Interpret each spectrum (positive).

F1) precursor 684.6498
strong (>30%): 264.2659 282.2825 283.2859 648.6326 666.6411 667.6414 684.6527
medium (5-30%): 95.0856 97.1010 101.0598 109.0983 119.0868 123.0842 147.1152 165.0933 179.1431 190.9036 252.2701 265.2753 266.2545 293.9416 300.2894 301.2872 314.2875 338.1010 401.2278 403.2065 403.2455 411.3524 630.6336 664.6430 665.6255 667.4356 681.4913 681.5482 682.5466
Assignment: Ion formula C42H86NO5+; adduct and structure open. It comes off at 535 s.

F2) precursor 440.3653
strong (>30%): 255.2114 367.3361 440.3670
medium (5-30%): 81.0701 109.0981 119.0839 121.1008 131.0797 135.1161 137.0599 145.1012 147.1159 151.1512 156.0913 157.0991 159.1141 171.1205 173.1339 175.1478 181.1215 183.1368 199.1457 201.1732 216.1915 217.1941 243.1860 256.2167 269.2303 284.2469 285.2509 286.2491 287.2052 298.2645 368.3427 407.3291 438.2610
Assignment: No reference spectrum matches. Candidate ion formulas, none certain: C26H51NO2P+ (54% of fragment height). By mass alone: 145.1012 C11H13+, 137.0599 C8H9O2+, 135.1161 C10H15+, 121.1008 C9H13+, 81.0701 C6H9+. It comes off at 536 s.

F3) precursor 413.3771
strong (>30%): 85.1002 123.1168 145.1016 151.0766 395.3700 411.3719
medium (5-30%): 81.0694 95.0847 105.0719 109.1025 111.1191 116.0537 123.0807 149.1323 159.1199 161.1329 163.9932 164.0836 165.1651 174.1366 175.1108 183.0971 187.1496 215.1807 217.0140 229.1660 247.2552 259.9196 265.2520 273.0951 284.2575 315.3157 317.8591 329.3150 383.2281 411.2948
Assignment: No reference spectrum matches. No confident formula. By mass alone: 149.1323 C11H17+, 123.1168 C9H15+, 123.0807 C8H11O+, 81.0694 C6H9+. It comes off at 533 s.

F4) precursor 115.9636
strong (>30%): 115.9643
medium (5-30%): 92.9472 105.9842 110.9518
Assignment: Reads as inorganic or metal-containing ion. This scan alone may not settle the call. It comes off at 540 s.

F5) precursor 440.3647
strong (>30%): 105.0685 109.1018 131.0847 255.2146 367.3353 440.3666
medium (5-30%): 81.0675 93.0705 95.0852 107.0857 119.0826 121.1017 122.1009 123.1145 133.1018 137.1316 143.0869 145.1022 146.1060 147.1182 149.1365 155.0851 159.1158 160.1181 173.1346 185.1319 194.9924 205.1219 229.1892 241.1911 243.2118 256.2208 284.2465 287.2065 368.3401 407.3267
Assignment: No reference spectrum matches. No confident formula. By mass alone: 155.0851 C12H11+, 107.0857 C8H11+, 95.0852 C7H11+. It comes off at 535 s.

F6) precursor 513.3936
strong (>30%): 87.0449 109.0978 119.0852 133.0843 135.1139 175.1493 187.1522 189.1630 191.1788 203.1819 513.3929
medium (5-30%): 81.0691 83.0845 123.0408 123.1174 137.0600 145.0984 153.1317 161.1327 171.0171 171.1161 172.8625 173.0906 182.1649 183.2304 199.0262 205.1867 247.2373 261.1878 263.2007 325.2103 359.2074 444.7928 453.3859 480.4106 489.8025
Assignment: Ion formula C33H53O4+; adduct and structure open. Much of the strong signal is not assigned to this ion. It comes off at 531 s.

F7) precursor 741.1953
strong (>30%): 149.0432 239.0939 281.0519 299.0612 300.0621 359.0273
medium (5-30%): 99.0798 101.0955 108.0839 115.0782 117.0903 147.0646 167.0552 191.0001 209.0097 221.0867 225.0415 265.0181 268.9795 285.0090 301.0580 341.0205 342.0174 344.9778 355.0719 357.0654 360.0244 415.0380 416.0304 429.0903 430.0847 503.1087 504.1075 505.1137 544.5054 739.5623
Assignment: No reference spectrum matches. No confident formula. By mass alone: 117.0903 C6H13O2+, 101.0955 C6H13O+, 99.0798 C6H11O+. It comes off at 539 s.

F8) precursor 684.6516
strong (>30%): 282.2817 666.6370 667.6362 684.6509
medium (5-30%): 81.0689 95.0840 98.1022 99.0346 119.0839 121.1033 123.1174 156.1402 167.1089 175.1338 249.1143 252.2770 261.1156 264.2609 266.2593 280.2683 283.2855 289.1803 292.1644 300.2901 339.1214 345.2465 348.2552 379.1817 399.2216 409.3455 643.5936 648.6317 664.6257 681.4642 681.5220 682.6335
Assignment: Tentatively the lipid Cer 42:0;O4 (C42H85NO5, [M+H]+). It comes off at 537 s.

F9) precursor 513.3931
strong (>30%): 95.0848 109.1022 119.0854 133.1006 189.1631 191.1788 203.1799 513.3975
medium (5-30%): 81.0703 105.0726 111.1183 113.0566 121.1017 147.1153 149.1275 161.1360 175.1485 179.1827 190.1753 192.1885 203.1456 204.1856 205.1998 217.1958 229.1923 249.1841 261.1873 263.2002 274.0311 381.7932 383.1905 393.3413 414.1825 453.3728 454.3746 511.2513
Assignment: Tentative composition C33H53O4+. It comes off at 529 s.
Annotated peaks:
513.3975 C33H53O4+ precursor
453.3728 C31H49O2+ loss of C2H4O2
263.2002 C17H27O2+
249.1841 C16H25O2+
203.1799 C15H23+
191.1788 C14H23+
189.1631 C14H21+
175.1485 C13H19+
133.1006 C10H13+
121.1017 C9H13+
119.0854 C9H11+
95.0848 C7H11+
81.0703 C6H9+

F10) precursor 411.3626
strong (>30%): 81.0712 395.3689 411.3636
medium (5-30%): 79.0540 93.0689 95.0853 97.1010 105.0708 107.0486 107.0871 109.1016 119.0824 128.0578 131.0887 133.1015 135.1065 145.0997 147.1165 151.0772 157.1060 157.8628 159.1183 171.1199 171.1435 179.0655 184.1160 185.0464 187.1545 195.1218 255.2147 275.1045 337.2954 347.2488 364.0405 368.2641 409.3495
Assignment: Tentative composition C29H47O+. This scan alone may not settle the call. It comes off at 531 s.

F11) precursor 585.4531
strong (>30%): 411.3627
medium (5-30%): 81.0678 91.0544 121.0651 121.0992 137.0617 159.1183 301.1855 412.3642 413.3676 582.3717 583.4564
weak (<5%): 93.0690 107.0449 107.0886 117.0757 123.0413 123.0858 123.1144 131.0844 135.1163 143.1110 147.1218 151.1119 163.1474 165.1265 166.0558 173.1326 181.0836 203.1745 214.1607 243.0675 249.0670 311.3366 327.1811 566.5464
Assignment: Tentative composition C37H61O5+. This scan alone may not settle the call. It comes off at 533 s.
Annotated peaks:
411.3627 C29H47O+
163.1474 C12H19+
131.0844 C10H11+
121.0651 C8H9O+
91.0544 C7H7+

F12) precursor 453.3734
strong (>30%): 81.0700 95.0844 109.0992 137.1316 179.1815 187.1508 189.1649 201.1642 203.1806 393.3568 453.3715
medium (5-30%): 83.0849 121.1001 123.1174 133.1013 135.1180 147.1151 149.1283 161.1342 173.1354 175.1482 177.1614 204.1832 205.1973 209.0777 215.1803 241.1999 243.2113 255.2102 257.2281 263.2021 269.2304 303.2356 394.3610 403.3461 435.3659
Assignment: Ion formula C31H49O2+; adduct and structure open. This scan alone may not settle the call. It comes off at 530 s.

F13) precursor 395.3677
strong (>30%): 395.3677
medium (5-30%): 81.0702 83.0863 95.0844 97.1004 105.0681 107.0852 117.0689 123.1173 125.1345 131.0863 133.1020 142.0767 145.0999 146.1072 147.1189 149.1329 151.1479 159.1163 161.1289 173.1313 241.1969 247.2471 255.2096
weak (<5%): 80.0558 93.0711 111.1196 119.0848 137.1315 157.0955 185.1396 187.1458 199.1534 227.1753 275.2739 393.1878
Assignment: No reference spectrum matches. No confident formula. By mass alone: 159.1163 C12H15+, 151.1479 C11H19+, 119.0848 C9H11+, 107.0852 C8H11+, 81.0702 C6H9+. It comes off at 538 s.

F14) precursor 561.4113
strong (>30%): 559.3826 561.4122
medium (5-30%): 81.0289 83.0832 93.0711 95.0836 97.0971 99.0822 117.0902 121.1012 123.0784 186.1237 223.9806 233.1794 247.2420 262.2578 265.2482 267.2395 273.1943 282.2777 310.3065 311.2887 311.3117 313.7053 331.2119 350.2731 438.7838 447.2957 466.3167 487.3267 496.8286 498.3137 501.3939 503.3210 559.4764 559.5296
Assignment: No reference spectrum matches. No confident formula. By mass alone: 121.1012 C9H13+. It comes off at 535 s.

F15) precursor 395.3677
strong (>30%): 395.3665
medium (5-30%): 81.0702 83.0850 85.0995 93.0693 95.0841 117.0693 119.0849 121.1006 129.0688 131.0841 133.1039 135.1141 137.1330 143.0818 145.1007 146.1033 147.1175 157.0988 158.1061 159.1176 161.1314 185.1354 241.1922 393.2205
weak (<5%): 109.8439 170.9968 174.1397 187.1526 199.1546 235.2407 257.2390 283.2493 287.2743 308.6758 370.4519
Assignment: Tentative composition C29H47+. It comes off at 538 s.

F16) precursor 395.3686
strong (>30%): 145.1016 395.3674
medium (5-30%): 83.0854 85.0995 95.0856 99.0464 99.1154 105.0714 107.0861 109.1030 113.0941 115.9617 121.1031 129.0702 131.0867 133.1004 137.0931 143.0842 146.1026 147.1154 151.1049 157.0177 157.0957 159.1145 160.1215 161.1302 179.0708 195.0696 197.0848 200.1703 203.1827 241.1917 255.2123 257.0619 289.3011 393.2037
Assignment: Tentative composition C29H47+. This scan alone may not settle the call. It comes off at 536 s.

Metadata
Source: Homo sapiens
Acquired on: maXis
Material: stool
Extract: 90% EtOH
Treatment: antibiotic use within <6 months
Clinical group: born by C-section
Data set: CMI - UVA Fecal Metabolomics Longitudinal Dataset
Keywords: CMI, GNPS, Fecal, Metabolomics
Repository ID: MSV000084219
